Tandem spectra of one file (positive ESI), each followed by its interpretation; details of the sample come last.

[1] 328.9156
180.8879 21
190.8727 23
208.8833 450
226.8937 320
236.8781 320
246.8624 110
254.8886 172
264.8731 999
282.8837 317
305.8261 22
Reads as inorganic or metal-containing ion. Observed at 19 s.

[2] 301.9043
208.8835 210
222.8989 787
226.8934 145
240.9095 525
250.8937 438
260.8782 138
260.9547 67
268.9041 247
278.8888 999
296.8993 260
Reads as inorganic or metal-containing ion. Observed at 19 s.

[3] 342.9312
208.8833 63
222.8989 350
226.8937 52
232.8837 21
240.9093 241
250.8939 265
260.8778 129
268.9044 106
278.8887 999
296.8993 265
Reads as inorganic or metal-containing ion. Observed at 19 s.

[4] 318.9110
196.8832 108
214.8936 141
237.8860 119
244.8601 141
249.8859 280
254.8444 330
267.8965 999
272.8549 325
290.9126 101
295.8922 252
Reads as inorganic or metal-containing ion. Observed at 20 s.

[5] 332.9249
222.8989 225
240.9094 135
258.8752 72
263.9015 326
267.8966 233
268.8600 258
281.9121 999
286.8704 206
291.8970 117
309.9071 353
Reads as inorganic or metal-containing ion. Observed at 20 s.

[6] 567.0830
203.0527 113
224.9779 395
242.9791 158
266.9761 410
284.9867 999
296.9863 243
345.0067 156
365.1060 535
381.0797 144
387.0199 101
Mass differences fit C6H12O6 to 387.0199, C12H20O10 to 242.9791. Observed at 27 s.

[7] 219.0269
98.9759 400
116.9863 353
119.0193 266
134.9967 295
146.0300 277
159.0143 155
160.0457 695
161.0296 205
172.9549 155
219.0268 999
No confident match or formula. Observed at 29 s.

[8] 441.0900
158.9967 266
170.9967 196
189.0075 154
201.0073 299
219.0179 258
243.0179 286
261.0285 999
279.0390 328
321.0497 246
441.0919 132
Reads as metal adduct ion. Observed at 30 s.

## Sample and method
Species: Psychotria insularum
Mass spectrometer: Q Exactive
Preparation in this study: Samples incubated with metal mix (500 uM or 1 mM iron) and analysed by LC-MS/MS on a Q Exactive.
Treatment: metal mix with iron, 1 mM
Material: leaf extract
Dose: 1 mM
Title: 10142020 Fe binding compounds
